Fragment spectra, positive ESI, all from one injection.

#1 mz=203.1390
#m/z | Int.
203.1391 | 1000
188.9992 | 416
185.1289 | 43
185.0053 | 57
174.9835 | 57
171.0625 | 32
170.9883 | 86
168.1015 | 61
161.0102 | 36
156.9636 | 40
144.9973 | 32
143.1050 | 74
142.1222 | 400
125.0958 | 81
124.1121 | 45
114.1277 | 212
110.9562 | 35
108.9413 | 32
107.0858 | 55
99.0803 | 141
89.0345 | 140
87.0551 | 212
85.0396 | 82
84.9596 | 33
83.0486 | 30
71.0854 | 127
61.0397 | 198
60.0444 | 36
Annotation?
The ion is C9H19N2O3+. Confidence 1.00. tR 382 s.
Peak formulas, by exact mass: 203.1391: C9H19N2O3+ precursor; 185.1289: C9H17N2O2+; 168.1015: C9H14NO2+; 142.1222: C8H16NO+; 125.0958: C8H13O+; 124.1121: C8H14N+; 114.1277: C7H16N+; 107.0858: C8H11+; 99.0803: C6H11O+; 89.0345: C2H5N2O2+; 87.0551: C3H7N2O+; 85.0396: C3H5N2O+; 83.0486: C5H7O+; 71.0854: C5H11+; 60.0444: C2H6NO+

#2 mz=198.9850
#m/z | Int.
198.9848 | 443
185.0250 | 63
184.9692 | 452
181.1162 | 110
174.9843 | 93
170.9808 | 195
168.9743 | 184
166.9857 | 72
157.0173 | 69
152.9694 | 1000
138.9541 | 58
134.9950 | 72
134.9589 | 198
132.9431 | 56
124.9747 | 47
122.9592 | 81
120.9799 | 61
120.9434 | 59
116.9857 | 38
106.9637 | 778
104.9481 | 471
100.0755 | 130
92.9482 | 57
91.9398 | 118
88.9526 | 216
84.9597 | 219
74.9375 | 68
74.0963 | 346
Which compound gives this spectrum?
Likely inorganic or metal-containing ion. Confidence 0.80. tR 377 s.

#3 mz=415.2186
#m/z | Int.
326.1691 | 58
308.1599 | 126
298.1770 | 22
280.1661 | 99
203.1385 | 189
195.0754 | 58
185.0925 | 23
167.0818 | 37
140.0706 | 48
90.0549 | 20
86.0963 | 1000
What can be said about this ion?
C18H31N4O7+; most likely C18H30N4O7 as [M+H]+. No structure assigned. Class: Polypeptides. Confidence 0.83. tR 381 s.
Peak formulas, by exact mass: 308.1599: C15H22N3O4+; 280.1661: C14H22N3O3+; 203.1385: C9H19N2O3+; 195.0754: C9H11N2O3+; 140.0706: C7H10NO2+; 86.0963: C5H12N+

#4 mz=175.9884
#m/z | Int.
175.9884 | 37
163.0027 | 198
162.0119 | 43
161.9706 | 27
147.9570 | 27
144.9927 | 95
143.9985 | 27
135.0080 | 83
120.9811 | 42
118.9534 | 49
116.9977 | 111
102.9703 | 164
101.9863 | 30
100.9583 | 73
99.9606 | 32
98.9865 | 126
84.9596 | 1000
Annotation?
Likely inorganic or metal-containing ion. Confidence 0.80. tR 380 s.

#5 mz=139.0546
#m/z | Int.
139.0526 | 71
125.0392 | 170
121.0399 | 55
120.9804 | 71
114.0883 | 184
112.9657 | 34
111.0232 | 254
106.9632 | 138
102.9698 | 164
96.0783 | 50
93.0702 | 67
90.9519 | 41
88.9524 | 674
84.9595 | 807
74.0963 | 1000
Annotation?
Neutral losses: C2H4 to 111.0232. tR 381 s.

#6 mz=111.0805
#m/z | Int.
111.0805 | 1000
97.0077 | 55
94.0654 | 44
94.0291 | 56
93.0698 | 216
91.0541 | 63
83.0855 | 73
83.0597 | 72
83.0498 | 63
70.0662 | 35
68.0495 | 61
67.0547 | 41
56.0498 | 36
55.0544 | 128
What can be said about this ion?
Neutral losses: H2O to 93.0698, CO to 83.0855, C2H4 to 83.0498. tR 376 s.

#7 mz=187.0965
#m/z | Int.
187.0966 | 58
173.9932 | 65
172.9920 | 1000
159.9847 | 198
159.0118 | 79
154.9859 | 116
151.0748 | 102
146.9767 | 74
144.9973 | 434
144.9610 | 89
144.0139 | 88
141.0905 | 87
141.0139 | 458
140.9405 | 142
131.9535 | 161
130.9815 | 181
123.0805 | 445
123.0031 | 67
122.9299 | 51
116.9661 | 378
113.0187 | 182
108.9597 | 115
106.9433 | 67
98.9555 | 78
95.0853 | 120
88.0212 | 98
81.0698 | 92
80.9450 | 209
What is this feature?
Tentative composition C9H15O4+. Much of the strong signal is not assigned to this ion. tR 380 s.

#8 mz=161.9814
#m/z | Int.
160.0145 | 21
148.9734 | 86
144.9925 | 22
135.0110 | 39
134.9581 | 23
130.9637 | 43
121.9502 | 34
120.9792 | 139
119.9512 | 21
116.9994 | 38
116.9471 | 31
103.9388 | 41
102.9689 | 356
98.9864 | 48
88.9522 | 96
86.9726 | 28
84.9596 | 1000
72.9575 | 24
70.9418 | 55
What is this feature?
Likely inorganic or metal-containing ion. Confidence 0.80. tR 380 s.

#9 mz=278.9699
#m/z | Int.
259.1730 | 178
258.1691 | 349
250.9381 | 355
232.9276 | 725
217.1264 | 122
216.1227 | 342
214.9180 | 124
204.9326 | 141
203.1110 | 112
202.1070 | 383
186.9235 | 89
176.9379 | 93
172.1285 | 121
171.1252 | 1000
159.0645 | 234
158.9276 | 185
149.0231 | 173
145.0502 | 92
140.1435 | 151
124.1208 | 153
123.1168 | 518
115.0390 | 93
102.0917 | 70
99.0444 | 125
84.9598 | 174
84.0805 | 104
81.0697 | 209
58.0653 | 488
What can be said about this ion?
Likely inorganic or metal-containing ion. This scan alone may not settle the call. Confidence 0.78. tR 379 s.

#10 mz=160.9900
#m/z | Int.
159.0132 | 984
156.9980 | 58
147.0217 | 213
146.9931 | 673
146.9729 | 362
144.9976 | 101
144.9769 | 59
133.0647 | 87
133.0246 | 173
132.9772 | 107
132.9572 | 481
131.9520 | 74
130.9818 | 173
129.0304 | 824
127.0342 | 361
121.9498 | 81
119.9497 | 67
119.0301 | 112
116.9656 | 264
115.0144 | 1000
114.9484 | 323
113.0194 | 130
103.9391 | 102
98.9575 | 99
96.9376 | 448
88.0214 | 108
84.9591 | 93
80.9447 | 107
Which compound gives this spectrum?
Neutral losses: C2H6O to 114.9484. tR 376 s.

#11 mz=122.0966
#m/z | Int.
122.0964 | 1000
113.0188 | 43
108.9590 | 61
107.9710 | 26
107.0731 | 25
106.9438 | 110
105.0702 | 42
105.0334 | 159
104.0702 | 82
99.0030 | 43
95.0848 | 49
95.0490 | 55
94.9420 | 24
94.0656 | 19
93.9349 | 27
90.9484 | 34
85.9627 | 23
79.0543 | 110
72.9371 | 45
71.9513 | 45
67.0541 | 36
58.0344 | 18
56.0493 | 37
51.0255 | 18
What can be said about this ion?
Tentative composition C8H12N+. The call may need more than this one scan. tR 380 s.

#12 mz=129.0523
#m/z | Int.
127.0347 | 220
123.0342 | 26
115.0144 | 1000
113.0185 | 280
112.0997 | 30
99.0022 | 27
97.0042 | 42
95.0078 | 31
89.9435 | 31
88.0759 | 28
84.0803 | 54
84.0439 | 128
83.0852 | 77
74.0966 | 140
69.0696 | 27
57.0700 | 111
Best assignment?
Reads as magnesium adduct ion (MgC6H10Na+). Confidence 0.62. tR 382 s.

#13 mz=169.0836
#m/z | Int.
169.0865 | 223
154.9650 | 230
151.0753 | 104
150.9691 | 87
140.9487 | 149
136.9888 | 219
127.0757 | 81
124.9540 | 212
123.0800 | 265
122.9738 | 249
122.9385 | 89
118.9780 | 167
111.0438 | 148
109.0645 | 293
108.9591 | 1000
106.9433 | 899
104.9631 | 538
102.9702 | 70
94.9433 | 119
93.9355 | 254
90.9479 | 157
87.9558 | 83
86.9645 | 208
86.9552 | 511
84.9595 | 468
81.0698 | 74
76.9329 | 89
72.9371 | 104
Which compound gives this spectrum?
Likely inorganic or metal-containing ion. Confidence 0.80. tR 382 s.

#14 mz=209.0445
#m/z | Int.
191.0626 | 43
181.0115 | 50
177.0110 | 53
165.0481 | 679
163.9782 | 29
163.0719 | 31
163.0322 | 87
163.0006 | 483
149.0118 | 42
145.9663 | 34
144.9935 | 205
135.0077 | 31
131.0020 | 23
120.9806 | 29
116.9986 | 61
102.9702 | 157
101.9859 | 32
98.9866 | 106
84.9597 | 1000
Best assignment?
Reads as calcium adduct ion (CaC5H12N3O2Na+). Confidence 0.66. tR 375 s.

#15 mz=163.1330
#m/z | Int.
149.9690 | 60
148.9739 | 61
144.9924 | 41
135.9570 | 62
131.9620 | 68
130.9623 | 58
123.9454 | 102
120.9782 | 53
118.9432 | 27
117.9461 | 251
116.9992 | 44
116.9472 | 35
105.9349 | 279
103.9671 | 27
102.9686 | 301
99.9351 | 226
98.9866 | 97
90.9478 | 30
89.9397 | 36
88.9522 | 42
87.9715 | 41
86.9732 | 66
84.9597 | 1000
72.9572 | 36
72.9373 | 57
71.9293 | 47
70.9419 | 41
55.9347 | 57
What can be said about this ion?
Likely inorganic or metal-containing ion. Confidence 0.80. tR 375 s.

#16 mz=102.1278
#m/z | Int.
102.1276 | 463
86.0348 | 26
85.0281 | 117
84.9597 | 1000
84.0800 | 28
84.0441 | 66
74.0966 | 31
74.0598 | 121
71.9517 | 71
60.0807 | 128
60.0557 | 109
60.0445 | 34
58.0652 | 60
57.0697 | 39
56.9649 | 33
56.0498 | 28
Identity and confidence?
C6H16N+; most likely C6H15N as [M+H]+. No structure assigned. Much of the strong signal is not assigned to this ion. tR 374 s.

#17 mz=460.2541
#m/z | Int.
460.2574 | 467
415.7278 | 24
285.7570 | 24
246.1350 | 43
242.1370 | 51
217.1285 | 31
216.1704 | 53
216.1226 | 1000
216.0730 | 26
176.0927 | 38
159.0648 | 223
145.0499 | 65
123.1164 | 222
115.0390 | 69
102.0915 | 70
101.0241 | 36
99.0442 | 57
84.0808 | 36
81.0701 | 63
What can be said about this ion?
Tentative composition C22H38NO9+. Confidence 0.75. tR 381 s.
Peak formulas, by exact mass: 460.2574: C22H38NO9+ precursor; 216.1226: C10H18NO4+; 159.0648: C7H11O4+; 145.0499: C6H9O4+; 123.1164: C9H15+; 115.0390: C5H7O3+; 102.0915: C5H12NO+; 99.0442: C5H7O2+; 81.0701: C6H9+

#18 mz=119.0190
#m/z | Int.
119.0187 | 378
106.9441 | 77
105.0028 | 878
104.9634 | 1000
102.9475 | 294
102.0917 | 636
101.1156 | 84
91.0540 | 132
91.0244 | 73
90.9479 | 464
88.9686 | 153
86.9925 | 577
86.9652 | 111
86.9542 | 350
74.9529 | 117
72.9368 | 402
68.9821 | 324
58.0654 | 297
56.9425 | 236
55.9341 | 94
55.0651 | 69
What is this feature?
Neutral losses: CH4O to 86.9925. tR 377 s.

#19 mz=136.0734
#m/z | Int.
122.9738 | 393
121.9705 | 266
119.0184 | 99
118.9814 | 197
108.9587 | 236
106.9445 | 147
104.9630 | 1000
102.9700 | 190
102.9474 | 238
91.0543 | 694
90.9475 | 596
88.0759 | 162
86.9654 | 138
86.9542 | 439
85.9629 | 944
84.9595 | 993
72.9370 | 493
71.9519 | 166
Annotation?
Likely inorganic or metal-containing ion. Confidence 0.80. tR 376 s.

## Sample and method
Organism or sample type: Mus musculus
Instrument: Q Exactive HF
Run details: material: pancreatic islets
Data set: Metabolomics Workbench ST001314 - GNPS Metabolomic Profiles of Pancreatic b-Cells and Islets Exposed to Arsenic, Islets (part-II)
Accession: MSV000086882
